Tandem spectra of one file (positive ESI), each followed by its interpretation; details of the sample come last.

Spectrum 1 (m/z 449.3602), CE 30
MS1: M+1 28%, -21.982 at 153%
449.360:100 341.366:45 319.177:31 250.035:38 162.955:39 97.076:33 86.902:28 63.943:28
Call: Composition C26H50NaO4+; not identified further. This ion alone may not settle the call. Much of the strong signal is not assigned to this ion. Elutes at 31.6 min.

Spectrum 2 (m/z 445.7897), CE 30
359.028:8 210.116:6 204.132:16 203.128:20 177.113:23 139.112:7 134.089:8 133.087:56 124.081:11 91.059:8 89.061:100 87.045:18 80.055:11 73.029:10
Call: Not annotated. The spectrum may be mixed. Elutes at 32.2 min.

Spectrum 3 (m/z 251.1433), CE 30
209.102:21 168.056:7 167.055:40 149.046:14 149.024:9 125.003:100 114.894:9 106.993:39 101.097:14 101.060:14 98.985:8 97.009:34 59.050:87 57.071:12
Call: Unassigned. Elutes at 32.2 min.

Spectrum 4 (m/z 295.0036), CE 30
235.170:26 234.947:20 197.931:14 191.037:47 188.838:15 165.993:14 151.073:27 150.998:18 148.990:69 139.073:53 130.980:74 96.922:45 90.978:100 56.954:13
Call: Reads as inorganic or metal-containing ion. Elutes at 32.2 min.

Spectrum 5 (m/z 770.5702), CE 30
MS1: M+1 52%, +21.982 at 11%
708.083:6 660.508:6 614.060:5 521.418:6 503.720:6 436.141:6 360.949:5 270.032:7 184.074:100[C5H15NO4P+] 162.955:7 94.901:5 86.097:10[C5H12N+] 77.083:4
Call: Composition C43H81NO8P+; not identified further. Class: Glycerophospholipids. A better scan would help confirm this. Elutes at 32.3 min.

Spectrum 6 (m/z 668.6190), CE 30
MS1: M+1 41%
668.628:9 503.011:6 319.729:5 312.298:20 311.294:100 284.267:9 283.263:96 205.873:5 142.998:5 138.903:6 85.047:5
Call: Composition C41H82NO5+; not identified further. Elutes at 33.1 min.

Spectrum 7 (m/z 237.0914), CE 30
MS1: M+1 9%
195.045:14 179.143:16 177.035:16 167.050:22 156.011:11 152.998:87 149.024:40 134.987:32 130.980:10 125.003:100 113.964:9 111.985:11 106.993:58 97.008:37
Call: Losses from the precursor: C3H6 to 195.045. Elutes at 33.3 min.

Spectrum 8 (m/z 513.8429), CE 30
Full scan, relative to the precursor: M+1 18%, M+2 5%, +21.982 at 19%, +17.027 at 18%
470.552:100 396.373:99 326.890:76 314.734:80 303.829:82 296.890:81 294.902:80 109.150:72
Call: Reads as inorganic or metal-containing ion. Elutes at 33.4 min.

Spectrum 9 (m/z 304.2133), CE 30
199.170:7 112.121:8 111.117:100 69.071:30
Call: No annotation. The spectrum may be mixed. Elutes at 33.7 min.

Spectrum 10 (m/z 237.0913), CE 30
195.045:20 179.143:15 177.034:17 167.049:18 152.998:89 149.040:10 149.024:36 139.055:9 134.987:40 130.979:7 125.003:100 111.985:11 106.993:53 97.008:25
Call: Unknown. The spectrum may be mixed. Elutes at 33.8 min.

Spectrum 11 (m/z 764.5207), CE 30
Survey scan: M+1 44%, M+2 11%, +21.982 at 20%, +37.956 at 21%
721.478:8[C39H71NaO8P+ (C2H5N lost)] 624.507:21 623.502:46[C39H68NaO4+ (C2H8NO4P lost)] 602.524:14 601.521:34[C39H69O4+ (C2H7NNaO4P lost)] 441.239:5[C21H39NaO6P+] 164.009:99[C2H8NNaO4P+] 121.102:5[C9H13+] 120.967:100 109.102:7[C8H13+] 95.086:9[C7H11+] 81.071:12[C6H9+] 69.071:6[C5H9+] 67.055:8[C5H7+]
Call: Composition C41H76NNaO8P+; not identified further. Class: Glycerophospholipids. Elutes at 34.0 min.

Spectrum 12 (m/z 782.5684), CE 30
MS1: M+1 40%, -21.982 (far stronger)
639.035:10 599.500:39 578.524:15 577.516:25 246.719:9 146.982:100[C2H5NaO4P+] 95.086:10[C7H11+] 86.097:38[C5H12N+] 79.929:8 59.002:7
Call: Likely the lipid PC 34:1 (C42H82NO8P, [M+Na]+). Elutes at 34.3 min.

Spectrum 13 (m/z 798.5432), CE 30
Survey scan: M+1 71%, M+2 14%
656.663:23 577.618:27 439.935:28 184.074:97 174.976:22 164.091:23 162.957:100[C2H5KO4P+] 120.077:24 86.097:45[C5H12N+]
Call: Ion C42H82KNO8P+, likely [M+K]+ of C42H82NO8P; structure open. Class: Glycerophospholipids. A better scan would help confirm this. Elutes at 34.3 min.

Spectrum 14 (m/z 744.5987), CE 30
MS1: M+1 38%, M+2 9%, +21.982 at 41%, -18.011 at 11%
672.267:5 546.520:7 254.248:9[C16H32NO+] 237.241:15 236.238:100[C16H30N+] 224.238:24[C15H30N+] 184.074:13[C9H12O4+•] 128.920:4 83.903:5 81.071:4
Call: Tentatively the lipid HexCer 36:1;O3 (C42H81NO9, [M+H]+). Elutes at 34.5 min.

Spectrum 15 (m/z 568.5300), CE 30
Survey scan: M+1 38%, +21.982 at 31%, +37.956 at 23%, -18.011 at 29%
250.253:100[C17H32N+] 238.254:19[C16H32N+] 236.237:61[C16H30N+] 224.236:19
Call: Likely the lipid Cer 35:1;O3 (C35H69NO4, [M+H]+). Elutes at 34.6 min.

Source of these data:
Source given for the study: Reticulitermes speratus
MS platform: Q Exactive
Sample: organism: Reticulitermes speratus; isolate: PKMC_MT548; tissue: Primary king midgut content
